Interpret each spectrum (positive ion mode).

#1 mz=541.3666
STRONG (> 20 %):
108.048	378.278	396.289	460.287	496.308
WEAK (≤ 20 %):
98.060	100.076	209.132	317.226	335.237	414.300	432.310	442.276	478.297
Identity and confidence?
Ion formula probably C29H53N2O5S+. This ion alone may not settle the call. RT = 5.5 min.
Annotated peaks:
98.060 C5H8NO+
100.076 C5H10NO+
108.048 C3H10NOS+
317.226 C16H33N2O2S+
335.237 C16H35N2O3S+
378.278 C26H36NO+
396.289 C26H38NO2+
414.300 C26H40NO3+
432.310 C26H42NO4+
442.276 C27H40NO2S+
460.287 C27H42NO3S+
478.297 C27H44NO4S+
496.308 C27H46NO5S+

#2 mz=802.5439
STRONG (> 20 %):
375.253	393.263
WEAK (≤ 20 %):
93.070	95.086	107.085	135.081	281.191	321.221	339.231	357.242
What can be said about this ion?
By mass alone: 95.086 C7H11+, 93.070 C7H9+. RT = 5.5 min

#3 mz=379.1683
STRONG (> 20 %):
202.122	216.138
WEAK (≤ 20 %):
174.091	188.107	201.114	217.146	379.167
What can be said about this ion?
Candidate ion formulas, none certain: C19H27N2O4S+, score 0.64. If right, neutral C19H26N2O4S, [M+H]+. Under C19H27N2O4S+: assigned ions: 216.138 C14H18NO+, 202.122 C13H16NO+, 188.107 C12H14NO+, 174.091 C11H12NO+. RT = 5.5 min

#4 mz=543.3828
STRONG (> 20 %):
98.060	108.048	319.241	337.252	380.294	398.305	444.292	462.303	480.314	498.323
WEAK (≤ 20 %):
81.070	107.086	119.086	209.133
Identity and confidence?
C29H55N2O5S+; most likely C29H51NO5S as [M+NH4]+. No structure assigned. Likely class: Steroids and steroid derivatives. RT = 5.5 min.
Annotated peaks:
81.070 C6H9+
98.060 C5H8NO+
107.086 C8H11+
108.048 C3H10NOS+
119.086 C9H11+
209.133 C16H17+
319.241 C16H35N2O2S+
337.252 C16H37N2O3S+
380.294 C26H38NO+
398.305 C26H40NO2+
444.292 C27H42NO2S+
462.303 C27H44NO3S+
480.314 C27H46NO4S+
498.323 C27H48NO5S+

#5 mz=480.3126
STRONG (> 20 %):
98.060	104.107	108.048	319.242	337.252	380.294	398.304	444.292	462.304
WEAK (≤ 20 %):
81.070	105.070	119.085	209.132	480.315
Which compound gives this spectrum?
Ion formula probably C27H46NO4S+. RT = 5.5 min.
Annotated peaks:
81.070 C6H9+
98.060 C5H8NO+
104.107 C5H14NO+
105.070 C8H9+
108.048 C3H10NOS+
119.085 C9H11+
209.132 C16H17+
319.242 C24H31+
337.252 C24H33O+
380.294 C26H38NO+
398.304 C26H40NO2+
444.292 C27H42NO2S+
462.304 C27H44NO3S+
480.315 precursor
Candidates, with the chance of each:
CC(CCC(=O)NCCS(C)=O)C1CCC2C3C=CC4CC(O)CCC4(C)C3CC(O)C12C as [M+H]+ (in silico) 11%
CC(CCC(=O)NCCS(C)=O)C1CCC2C3C(O)CC4CC(O)CCC4(C)C3CC(O)C12C as [M+H-H2O]+ 5%
CC(CCC(=O)NCCS(C)=O)C1CCC2C3C(O)CC4CC(=O)CCC4(C)C3CCC12C as [M+H]+ (in silico) 4%
none of these 80%

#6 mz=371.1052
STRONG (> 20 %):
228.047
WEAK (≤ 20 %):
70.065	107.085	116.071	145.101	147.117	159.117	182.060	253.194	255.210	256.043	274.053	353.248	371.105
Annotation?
Ion formula probably C19H19N2O4S+. Likely class: Carboxylic acids and derivatives. RT = 5.5 min.
Annotated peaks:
70.065 C4H8N+
107.085 C8H11+
116.071 C5H10NO2+
145.101 C11H13+
147.117 C11H15+
159.117 C12H15+
182.060 C12H8NO+
228.047 C13H10NOS+
256.043 C14H10NO2S+
274.053 C14H12NO3S+
371.105 precursor

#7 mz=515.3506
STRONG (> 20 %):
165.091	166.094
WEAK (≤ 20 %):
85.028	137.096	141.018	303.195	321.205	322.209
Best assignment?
Tentatively CC(CCC(=O)NCCS(C)=O)C1CCC2C3C(O)CC4CC(O)CCC4(C)C3CC(O)C12C (C27H47NO5S, [M+NH4]+). This scan alone may not settle the call. RT = 5.5 min.
Annotated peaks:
85.028 C4H5O2+
137.096 C9H13O+
141.018 C6H5O4+
165.091 C10H13O2+
321.205 C19H29O4+
Candidates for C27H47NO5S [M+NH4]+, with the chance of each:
CC(CCC(=O)NCCS(C)=O)C1CCC2C3C(O)CC4CC(O)CCC4(C)C3CC(O)C12C 68%
none of these 32%

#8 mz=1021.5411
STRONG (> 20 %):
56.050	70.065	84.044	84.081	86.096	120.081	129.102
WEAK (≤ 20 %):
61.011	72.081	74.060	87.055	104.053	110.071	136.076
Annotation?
By mass alone: 136.076 C8H10NO+, 129.102 C6H13N2O+, 120.081 C8H10N+, 110.071 C5H8N3+, 87.055 C3H7N2O+, 86.096 C5H12N+, 84.081 C5H10N+, 84.044 C4H6NO+, 74.060 C3H8NO+, 72.081 C4H10N+, 70.065 C4H8N+, 56.050 C3H6N+. Often a marker: 120.081 (phenylalanine immonium), 86.096 (leucine or isoleucine immonium), 84.081 (lysine or pipecolate immonium); isomers are possible. RT = 5.6 min

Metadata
Species: Mus musculus
MS platform: Q Exactive
Study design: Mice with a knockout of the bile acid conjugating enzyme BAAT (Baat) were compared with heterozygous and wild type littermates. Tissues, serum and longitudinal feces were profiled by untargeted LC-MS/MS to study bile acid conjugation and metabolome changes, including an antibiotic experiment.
Sample metadata: extract: 70% methanol; material: cecum
Study: BAAT knockout mouse metabolome
